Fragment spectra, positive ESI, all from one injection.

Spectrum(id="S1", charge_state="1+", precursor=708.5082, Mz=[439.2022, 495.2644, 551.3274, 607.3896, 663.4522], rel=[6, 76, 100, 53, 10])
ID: Precursor loses C2H7N to 663.4522. Tentative formulas, best first: C44H71NO4P+ (100% of fragment height). Observed at 58.5 min.

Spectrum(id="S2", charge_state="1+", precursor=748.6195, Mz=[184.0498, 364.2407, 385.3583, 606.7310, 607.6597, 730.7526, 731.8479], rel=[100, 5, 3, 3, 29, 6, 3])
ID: Tentative formulas, best first: C42H87NO7P+ (64% of fragment height). The first would be C42H86NO7P as [M+H]+. Observed at 61.6 min.

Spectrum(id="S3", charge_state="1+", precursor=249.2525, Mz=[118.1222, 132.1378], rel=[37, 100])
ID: Low-mass fragments fit 132.1378 C7H18NO+, 118.1222 C6H16NO+. Observed at 61.6 min.

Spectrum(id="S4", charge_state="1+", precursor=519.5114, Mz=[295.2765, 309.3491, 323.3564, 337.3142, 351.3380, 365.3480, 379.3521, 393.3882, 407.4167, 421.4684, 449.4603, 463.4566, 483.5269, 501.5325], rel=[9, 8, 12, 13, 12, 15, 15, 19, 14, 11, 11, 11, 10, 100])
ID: Best ion formula, uncertain: C35H67O2+. A better scan would help confirm this. Much of the strong signal is not assigned to this ion. Observed at 60.1 min.

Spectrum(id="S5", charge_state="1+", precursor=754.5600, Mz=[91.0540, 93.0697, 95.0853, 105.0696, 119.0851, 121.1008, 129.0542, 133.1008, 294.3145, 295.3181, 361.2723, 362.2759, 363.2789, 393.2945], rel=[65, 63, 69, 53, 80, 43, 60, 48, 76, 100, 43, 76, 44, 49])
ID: Low-mass fragments fit 133.1008 C10H13+, 121.1008 C9H13+, 119.0851 C9H11+, 105.0696 C8H9+, 95.0853 C7H11+, 93.0697 C7H9+, 91.0540 C7H7+. Observed at 58.2 min.

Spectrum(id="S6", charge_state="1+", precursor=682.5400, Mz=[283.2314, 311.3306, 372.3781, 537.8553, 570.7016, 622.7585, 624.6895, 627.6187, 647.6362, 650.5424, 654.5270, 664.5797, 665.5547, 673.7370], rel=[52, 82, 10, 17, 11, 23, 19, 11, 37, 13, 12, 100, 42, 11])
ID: Likely inorganic or metal-containing ion. Confidence 0.65. Observed at 60.0 min.

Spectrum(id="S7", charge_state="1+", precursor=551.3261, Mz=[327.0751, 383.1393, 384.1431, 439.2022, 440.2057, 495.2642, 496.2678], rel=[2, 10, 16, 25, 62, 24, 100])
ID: Best ion formula, uncertain: C34H48O4P+. A better scan would help confirm this. Much of the strong signal is not assigned to this ion. Observed at 58.4 min.

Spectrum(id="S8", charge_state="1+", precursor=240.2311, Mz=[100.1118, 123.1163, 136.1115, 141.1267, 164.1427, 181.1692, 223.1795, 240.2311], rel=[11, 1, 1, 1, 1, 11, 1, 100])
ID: Best ion formula, uncertain: C15H30NO+. Confidence 0.64. Observed at 60.2 min.
Peak formulas, by exact mass: 100.1118: C6H14N+; 123.1163: C9H15+; 141.1267: C9H17O+; 240.2311: C15H30NO+ precursor

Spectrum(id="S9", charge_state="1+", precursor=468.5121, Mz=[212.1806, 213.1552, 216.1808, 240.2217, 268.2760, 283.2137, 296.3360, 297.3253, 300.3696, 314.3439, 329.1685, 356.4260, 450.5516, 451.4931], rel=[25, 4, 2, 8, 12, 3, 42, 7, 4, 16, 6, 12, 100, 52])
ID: Best ion formula, uncertain: C31H66NO+. Much of the strong signal is not assigned to this ion. Observed at 60.5 min.

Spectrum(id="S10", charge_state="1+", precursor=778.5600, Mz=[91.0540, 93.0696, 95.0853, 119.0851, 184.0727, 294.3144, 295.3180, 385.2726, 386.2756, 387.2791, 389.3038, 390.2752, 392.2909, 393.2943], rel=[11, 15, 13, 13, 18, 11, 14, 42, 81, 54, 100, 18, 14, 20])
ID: Low-mass fragments fit 119.0851 C9H11+, 95.0853 C7H11+, 93.0696 C7H9+, 91.0540 C7H7+. Observed at 57.7 min.

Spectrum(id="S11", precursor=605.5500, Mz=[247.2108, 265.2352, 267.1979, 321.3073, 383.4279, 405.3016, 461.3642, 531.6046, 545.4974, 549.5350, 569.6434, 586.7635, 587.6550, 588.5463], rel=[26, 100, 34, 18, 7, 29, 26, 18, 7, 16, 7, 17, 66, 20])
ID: Ion formula C39H73O4+; adduct and structure open. A better scan would help confirm this. Observed at 59.7 min.

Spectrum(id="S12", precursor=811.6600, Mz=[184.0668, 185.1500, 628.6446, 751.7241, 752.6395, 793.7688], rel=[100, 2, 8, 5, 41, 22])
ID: Best ion formula, uncertain: C47H92N2O6P+. Much of the strong signal is not assigned to this ion. Observed at 58.7 min.

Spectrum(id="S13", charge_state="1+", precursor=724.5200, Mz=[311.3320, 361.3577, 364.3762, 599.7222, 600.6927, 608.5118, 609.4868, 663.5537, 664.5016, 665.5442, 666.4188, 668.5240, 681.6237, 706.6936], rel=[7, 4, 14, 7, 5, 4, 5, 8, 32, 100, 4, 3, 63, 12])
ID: Best ion formula, uncertain: C39H76NNaO7P+. Another ion of the same compound would help confirm this. Much of the strong signal is not assigned to this ion. Observed at 58.5 min.

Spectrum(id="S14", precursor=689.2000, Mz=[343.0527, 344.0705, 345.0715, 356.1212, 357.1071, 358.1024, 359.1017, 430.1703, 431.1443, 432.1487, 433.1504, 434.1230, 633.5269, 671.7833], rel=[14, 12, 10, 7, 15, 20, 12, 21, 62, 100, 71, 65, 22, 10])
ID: Tentative formulas, best first: C28H37N2O18+ (86% of fragment height). Observed at 60.7 min.

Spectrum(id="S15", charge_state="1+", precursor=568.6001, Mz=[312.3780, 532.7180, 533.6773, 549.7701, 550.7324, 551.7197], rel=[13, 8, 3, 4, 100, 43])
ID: Best ion formula, uncertain: C37H78NO2+. Observed at 57.6 min.

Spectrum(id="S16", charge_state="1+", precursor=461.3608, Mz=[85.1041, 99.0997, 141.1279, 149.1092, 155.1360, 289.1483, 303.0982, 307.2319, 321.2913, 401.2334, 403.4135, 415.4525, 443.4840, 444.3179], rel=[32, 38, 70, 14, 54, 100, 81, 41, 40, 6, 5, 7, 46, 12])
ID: Ion formula C29H49O4+; adduct and structure open. A better scan would help confirm this. Much of the strong signal is not assigned to this ion. Observed at 59.4 min.

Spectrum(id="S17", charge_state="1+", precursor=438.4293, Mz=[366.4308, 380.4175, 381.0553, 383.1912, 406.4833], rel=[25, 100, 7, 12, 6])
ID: Best ion formula, uncertain: C28H56NO2+. A better scan would help confirm this. Much of the strong signal is not assigned to this ion. Observed at 59.0 min.

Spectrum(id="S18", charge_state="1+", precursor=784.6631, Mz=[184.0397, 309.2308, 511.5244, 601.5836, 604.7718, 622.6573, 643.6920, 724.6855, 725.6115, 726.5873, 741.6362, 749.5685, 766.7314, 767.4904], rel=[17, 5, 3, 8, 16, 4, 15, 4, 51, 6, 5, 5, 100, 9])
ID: Best ion formula, uncertain: C46H90NO8+. A better scan would help confirm this. Much of the strong signal is not assigned to this ion. Observed at 61.0 min.

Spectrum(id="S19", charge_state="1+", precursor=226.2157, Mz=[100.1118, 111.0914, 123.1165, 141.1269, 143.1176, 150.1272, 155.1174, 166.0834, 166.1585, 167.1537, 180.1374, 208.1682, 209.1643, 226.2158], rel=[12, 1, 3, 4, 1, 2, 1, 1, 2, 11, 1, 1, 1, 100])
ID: Best ion formula, uncertain: C14H28NO+. The call may need more than this one scan. Confidence 0.84. Observed at 59.5 min.
Peak formulas, by exact mass: 100.1118: C6H14N+; 123.1165: C9H15+; 141.1269: C9H17O+; 166.1585: C11H20N+; 226.2158: C14H28NO+ precursor

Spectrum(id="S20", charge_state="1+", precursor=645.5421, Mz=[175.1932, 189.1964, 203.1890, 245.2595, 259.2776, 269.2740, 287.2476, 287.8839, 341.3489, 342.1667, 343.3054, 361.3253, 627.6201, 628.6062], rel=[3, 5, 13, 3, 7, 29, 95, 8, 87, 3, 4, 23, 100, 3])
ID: Best ion formula, uncertain: C41H73O5+. A better scan would help confirm this. Much of the strong signal is not assigned to this ion. Observed at 61.4 min.

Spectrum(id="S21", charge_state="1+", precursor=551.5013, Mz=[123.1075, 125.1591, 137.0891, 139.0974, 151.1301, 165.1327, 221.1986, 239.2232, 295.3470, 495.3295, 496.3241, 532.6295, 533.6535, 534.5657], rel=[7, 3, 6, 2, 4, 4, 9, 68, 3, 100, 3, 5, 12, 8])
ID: Ion formula C35H67O4+; adduct and structure open. A better scan would help confirm this. Observed at 60.7 min.

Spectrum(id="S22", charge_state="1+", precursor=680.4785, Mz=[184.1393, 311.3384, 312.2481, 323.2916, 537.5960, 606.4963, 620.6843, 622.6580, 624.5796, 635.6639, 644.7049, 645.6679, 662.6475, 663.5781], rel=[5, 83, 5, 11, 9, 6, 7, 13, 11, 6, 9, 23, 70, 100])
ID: Best ion formula, uncertain: C42H67NO4P+. Another ion of the same compound would help confirm this. Much of the strong signal is not assigned to this ion. Observed at 59.2 min.

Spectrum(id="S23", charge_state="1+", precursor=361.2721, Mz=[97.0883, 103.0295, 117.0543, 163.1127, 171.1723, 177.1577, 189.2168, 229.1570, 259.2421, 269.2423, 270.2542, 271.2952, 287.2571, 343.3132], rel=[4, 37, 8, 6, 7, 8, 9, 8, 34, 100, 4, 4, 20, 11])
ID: Best ion formula, uncertain: C23H37O3+. Much of the strong signal is not assigned to this ion. Observed at 60.1 min.

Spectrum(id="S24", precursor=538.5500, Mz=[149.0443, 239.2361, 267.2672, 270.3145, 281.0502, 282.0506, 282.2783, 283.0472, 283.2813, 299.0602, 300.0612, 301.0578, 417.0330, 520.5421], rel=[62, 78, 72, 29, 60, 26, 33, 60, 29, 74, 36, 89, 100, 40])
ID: Precursor loses H2O to 520.5421. Observed at 61.6 min.

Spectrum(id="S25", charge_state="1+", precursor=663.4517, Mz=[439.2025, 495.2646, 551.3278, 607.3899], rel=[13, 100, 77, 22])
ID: Likely Tris(2,4-di-tert-butylphenyl)phosphate, CC(C)(C)c1ccc(OP(=O)(Oc2ccc(C(C)(C)C)cc2C(C)(C)C)Oc2ccc(C(C)(C)C)cc2C(C)(C)C)c(C(C)(C)C)c1 or a close isomer (C42H63O4P, [M+H]+). Likely class: Organic phosphoric acids and derivatives. Confidence 0.75. Observed at 59.2 min.
Ranked candidates for C42H63O4P [M+H]+: 40% Tris(2,4-di-tert-butylphenyl)phosphate, CC(C)(C)c1ccc(OP(=O)(Oc2ccc(C(C)(C)C)cc2C(C)(C)C)Oc2ccc(C(C)(C)C)cc2C(C)(C)C)c(C(C)(C)C)c1; 4% tris(3,5-ditert-butylphenyl) phosphate, CC(C)(C)c1cc(OP(=O)(Oc2cc(C(C)(C)C)cc(C(C)(C)C)c2)Oc2cc(C(C)(C)C)cc(C(C)(C)C)c2)cc(C(C)(C)C)c1; 56% not listed
Peak formulas, by exact mass: 439.2025: C26H32O4P+; 495.2646: C30H40O4P+; 551.3278: C34H48O4P+; 607.3899: C38H56O4P+

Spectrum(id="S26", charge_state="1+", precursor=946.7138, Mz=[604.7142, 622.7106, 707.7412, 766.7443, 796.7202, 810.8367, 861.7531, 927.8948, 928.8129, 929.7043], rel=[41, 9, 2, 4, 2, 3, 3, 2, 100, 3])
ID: Ion formula C52H100NO13+; adduct and structure open. A better scan would help confirm this. Much of the strong signal is not assigned to this ion. Observed at 59.9 min.

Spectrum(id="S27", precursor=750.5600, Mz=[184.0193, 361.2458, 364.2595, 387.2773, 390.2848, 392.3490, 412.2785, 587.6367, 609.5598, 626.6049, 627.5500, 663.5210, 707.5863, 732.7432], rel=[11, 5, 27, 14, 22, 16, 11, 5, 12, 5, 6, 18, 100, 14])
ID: Best ion formula, uncertain: C40H81NO9P+. Observed at 58.2 min.

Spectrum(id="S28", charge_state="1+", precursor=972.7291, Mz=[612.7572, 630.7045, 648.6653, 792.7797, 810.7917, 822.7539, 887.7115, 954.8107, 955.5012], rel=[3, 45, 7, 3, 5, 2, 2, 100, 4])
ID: Ion formula C54H102NO13+; adduct and structure open. A better scan would help confirm this. Much of the strong signal is not assigned to this ion. Observed at 59.8 min.

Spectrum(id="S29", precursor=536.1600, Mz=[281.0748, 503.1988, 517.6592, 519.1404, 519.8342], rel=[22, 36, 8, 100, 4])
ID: Likely siloxane background ion. A better scan would help confirm this. Confidence 0.93. Observed at 59.7 min.

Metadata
Species: Homo sapiens
MS platform: LTQ Orbitrap Velos
This injection: method: lipidomics LC-MS/MS, HSST3 column, positive mode; time: 0 h; material: primary lung fibroblasts; treatment: icMERS-CoV infection
Title: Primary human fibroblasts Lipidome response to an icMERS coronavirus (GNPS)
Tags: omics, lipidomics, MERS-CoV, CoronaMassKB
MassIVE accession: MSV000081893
